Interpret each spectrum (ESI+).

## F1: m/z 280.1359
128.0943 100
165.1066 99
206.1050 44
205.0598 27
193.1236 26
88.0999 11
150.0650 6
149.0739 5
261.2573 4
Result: Ion formula probably C15H22NO2S+. This scan alone may not settle the call. Some main peaks are unassigned, so the spectrum may be mixed. tR 4.7 min.

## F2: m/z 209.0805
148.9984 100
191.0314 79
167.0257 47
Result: Ion formula probably C11H13O4+. This scan alone may not settle the call. Some main peaks are unassigned, so the spectrum may be mixed. tR 4.1 min.

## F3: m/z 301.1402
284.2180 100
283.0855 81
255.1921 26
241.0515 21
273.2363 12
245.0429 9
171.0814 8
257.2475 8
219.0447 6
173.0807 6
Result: Composition C16H22NaO4+; not identified further. Another ion of the same compound would help confirm this. tR 3.1 min.

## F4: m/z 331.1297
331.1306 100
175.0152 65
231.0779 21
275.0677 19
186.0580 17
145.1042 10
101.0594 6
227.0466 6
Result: Losses from the precursor: C4H8 to 275.0677. Low-mass fragments fit 101.0594 C5H9O2+. tR 4.6 min.

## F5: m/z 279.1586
149.0231 100 C8H5O3+
165.9783 4
Result: C16H23O4+; most likely C16H22O4 as [M+H]+. No structure assigned. Class: Benzene and substituted derivatives. Estimated probability 0.82. tR 3.7 min.
Structure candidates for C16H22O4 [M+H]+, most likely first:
- Dibutyl phthalate, CCCCOC(=O)c1ccccc1C(=O)OCCCC 0.30
- Diisobutyl phthalate, CC(C)COC(=O)c1ccccc1C(=O)OCC(C)C 0.07
- Octyl hydrogen phthalate, CCCCCCCCOC(=O)c1ccccc1C(=O)O 0.05
- something else 0.58

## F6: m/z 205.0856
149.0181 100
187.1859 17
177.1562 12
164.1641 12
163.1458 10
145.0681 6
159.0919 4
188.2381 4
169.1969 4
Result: Composition C12H13O3+; not identified further. Possibly formed in the source. Some main peaks are unassigned, so the spectrum may be mixed. tR 3.6 min.

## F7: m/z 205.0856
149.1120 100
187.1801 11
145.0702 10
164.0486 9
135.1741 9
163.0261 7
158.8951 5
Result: Composition C12H13O3+; not identified further. This scan alone may not settle the call. Some main peaks are unassigned, so the spectrum may be mixed. tR 4.0 min.

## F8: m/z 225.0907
197.0960 100 C14H13O+ loss of CO
225.0910 61 precursor
165.0698 24 C13H9+ loss of C2H4O2
105.0332 6 C7H5O+
Result: [M+H-H2O]+ of C15H14O3; best candidate, uncertain: methyl 2-hydroxy-2,2-diphenylacetate, COC(=O)C(O)(c1ccccc1)c1ccccc1. Estimated probability 0.69. tR 4.2 min.
Structure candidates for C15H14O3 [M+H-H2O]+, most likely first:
- methyl 2-hydroxy-2,2-diphenylacetate, COC(=O)C(O)(c1ccccc1)c1ccccc1 0.69
- something else 0.31

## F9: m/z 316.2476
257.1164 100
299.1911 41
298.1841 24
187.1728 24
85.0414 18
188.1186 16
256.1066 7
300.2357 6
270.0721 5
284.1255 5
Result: Composition C17H34NO4+; not identified further. This scan alone may not settle the call. Some main peaks are unassigned, so the spectrum may be mixed. tR 3.6 min.

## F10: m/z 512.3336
184.0729 100 C5H15NO4P+
104.1066 38 C5H14NO+
512.3335 33 precursor
494.3236 11 C24H49NO7P+ loss of H2O
Result: Tentatively the lipid LPC 16:0;O (C24H50NO8P, [M+H]+). Estimated probability 0.99. tR 3.7 min.

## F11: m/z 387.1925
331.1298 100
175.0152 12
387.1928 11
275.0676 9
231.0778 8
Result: Ranked ion formulas (unconfirmed): C19H32O6P+, score 0.21. Losses from the precursor: C4H8 to 331.1298. tR 4.4 min.

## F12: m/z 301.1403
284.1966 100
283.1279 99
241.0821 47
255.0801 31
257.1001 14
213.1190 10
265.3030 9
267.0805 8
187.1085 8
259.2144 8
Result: Composition C16H22NaO4+; not identified further. Another ion of the same compound would help confirm this. tR 3.5 min.

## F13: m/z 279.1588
149.0231 100 C8H5O3+
Result: C16H23O4+; most likely C16H22O4 as [M+H]+. No structure assigned. Class: Benzene and substituted derivatives. Estimated probability 0.71. tR 3.4 min.
Structure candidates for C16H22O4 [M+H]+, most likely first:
- Dibutyl phthalate, CCCCOC(=O)c1ccccc1C(=O)OCCCC 0.30
- Diisobutyl phthalate, CC(C)COC(=O)c1ccccc1C(=O)OCC(C)C 0.03
- something else 0.67

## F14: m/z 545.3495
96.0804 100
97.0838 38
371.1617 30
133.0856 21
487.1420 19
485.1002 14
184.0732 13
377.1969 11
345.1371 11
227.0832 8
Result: Low-mass fragments fit 133.0856 C6H13O3+, 96.0804 C6H10N+. Often a marker: 133.0856 (polyethylene glycol unit); isomers are possible. tR 5.0 min.

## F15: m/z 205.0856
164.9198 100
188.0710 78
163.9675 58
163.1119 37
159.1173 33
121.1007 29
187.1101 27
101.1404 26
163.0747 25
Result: Ion formula probably C12H13O3+. This scan alone may not settle the call. tR 3.3 min.

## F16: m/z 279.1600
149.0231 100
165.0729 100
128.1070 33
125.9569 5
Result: Reads as inorganic or metal-containing ion. This scan alone may not settle the call. Estimated probability 0.76. tR 4.7 min.

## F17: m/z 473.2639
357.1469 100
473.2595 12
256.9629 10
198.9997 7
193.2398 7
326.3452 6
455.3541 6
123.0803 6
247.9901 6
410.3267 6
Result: Ranked ion formulas (unconfirmed): C24H42O7P+, score 0.21. Low-mass fragments fit 123.0803 C8H11O+. tR 4.0 min.

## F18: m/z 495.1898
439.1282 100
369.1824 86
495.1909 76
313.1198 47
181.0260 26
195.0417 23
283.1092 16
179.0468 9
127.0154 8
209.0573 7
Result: Ranked ion formulas (unconfirmed): C21H37O9P2+, score 0.51. Top candidate: [M+H]+ of C21H36O9P2. Assuming C21H37O9P2+: assigned ions: 439.1282 C17H29O9P2+, 369.1824 C19H30O5P+, 313.1198 C15H22O5P+, 283.1092 C14H20O4P+, 209.0573 C7H14O5P+, 195.0417 C6H12O5P+, 181.0260 C5H10O5P+, 179.0468 C6H12O4P+, 127.0154 C2H8O4P+. Losses from the precursor: C4H8 to 439.1282. tR 4.5 min.

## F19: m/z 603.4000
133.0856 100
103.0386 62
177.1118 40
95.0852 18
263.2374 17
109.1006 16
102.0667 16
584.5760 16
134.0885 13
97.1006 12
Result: Low-mass fragments fit 133.0856 C6H13O3+, 109.1006 C8H13+, 103.0386 C4H7O3+, 97.1006 C7H13+, 95.0852 C7H11+. Often a marker: 133.0856 (polyethylene glycol unit); isomers are possible. tR 5.0 min.

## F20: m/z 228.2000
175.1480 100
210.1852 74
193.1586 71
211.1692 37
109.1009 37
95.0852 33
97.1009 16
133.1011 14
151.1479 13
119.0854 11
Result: Unknown. tR 3.4 min.

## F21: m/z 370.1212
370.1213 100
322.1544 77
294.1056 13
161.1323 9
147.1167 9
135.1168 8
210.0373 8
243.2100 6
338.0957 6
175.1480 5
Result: Ranked ion formulas (unconfirmed): C16H21FN3O4S+, score 0.76; C19H20N3O3S+, score 0.24. Top candidate: [M+H]+ of C16H20FN3O4S. Assuming C16H21FN3O4S+: fragment formulas: 338.0957 C15H17FN3O3S+, 322.1544 C16H21FN3O3+, 294.1056 C14H17FN3OS+. tR 3.4 min.

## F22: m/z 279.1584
149.0231 100 C8H5O3+
Result: C16H23O4+; most likely C16H22O4 as [M+H]+. No structure assigned. Class: Benzene and substituted derivatives. Estimated probability 0.77. tR 4.8 min.
Structure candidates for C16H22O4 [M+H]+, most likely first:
- Dibutyl phthalate, CCCCOC(=O)c1ccccc1C(=O)OCCCC 0.27
- Diisobutyl phthalate, CC(C)COC(=O)c1ccccc1C(=O)OCC(C)C 0.07
- Octyl hydrogen phthalate, CCCCCCCCOC(=O)c1ccccc1C(=O)O 0.06
- something else 0.60

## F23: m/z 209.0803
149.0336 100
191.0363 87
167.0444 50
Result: Ion formula probably C11H13O4+. This scan alone may not settle the call. Some main peaks are unassigned, so the spectrum may be mixed. tR 4.7 min.

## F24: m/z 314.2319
255.1590 100 C14H23O4+ loss of C3H9N
85.0663 23
153.1518 8
Result: Ion formula probably C17H32NO4+. Estimated probability 0.77. tR 3.2 min.

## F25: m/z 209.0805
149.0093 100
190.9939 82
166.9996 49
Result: Ion formula probably C11H13O4+. This scan alone may not settle the call. Some main peaks are unassigned, so the spectrum may be mixed. tR 4.9 min.

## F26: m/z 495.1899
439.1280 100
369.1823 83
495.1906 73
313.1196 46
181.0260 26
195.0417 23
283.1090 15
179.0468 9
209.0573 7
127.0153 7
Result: Ranked ion formulas (unconfirmed): C21H37O9P2+, score 0.51. Top candidate: [M+H]+ of C21H36O9P2. Assuming C21H37O9P2+: assigned ions: 439.1280 C17H29O9P2+, 369.1823 C19H30O5P+, 313.1196 C15H22O5P+, 283.1090 C14H20O4P+, 209.0573 C7H14O5P+, 195.0417 C6H12O5P+, 181.0260 C5H10O5P+, 179.0468 C6H12O4P+, 127.0153 C2H8O4P+. Losses from the precursor: C4H8 to 439.1280. tR 4.2 min.

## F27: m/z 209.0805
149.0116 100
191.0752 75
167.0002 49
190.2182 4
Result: Ion formula probably C11H13O4+. This scan alone may not settle the call. Some main peaks are unassigned, so the spectrum may be mixed. tR 4.8 min.

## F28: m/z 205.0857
149.0229 100 C8H5O3+ loss of C4H8
188.1626 23
145.0221 21
163.1884 12
147.1359 12
164.0265 10
177.1991 8
187.1511 7
109.1394 5
Result: C12H13O3+; most likely C12H12O3 as [M+H]+. No structure assigned. This scan alone may not settle the call. Estimated probability 0.71. tR 3.1 min.

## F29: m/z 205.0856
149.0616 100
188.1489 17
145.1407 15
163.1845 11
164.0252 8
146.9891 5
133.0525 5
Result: Composition C12H13O3+; not identified further. This scan alone may not settle the call. Some main peaks are unassigned, so the spectrum may be mixed. tR 3.3 min.

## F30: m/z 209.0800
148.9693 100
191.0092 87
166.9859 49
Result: Probably not a sample metabolite as such: calcium adduct ion, CaC5H17N2O4+. This scan alone may not settle the call. Estimated probability 0.73. tR 5.2 min.

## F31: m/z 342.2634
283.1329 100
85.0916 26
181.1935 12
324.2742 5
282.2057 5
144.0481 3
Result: Ion formula probably C19H36NO4+. This scan alone may not settle the call. Some main peaks are unassigned, so the spectrum may be mixed. tR 4.0 min.

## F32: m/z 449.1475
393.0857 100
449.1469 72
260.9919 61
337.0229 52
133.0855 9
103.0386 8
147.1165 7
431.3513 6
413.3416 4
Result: Losses from the precursor: C4H8 to 393.0857. Low-mass fragments fit 147.1165 C11H15+, 133.0855 C6H13O3+, 103.0386 C4H7O3+. tR 5.1 min.

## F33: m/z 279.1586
149.0231 100 C8H5O3+
261.2228 3
Result: Tentatively Dibutyl phthalate, CCCCOC(=O)c1ccccc1C(=O)OCCCC or a related isomer (C16H22O4, [M+H]+). Class: Benzene and substituted derivatives. Estimated probability 0.51. tR 3.9 min.
Structure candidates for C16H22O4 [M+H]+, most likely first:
- Dibutyl phthalate, CCCCOC(=O)c1ccccc1C(=O)OCCCC 0.51
- Diisobutyl phthalate, CC(C)COC(=O)c1ccccc1C(=O)OCC(C)C 0.07
- MEHP, CCCCC(CC)COC(=O)c1ccccc1C(=O)O 0.05
- something else 0.37

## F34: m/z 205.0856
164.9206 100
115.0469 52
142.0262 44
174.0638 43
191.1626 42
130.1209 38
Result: Ion formula probably C12H13O3+. This scan alone may not settle the call. tR 3.8 min.

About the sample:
Mass spectrometer: LTQ Velos ETD
Run type: pooled QC
Method: LC-MS/MS lipidomics, positive mode
Data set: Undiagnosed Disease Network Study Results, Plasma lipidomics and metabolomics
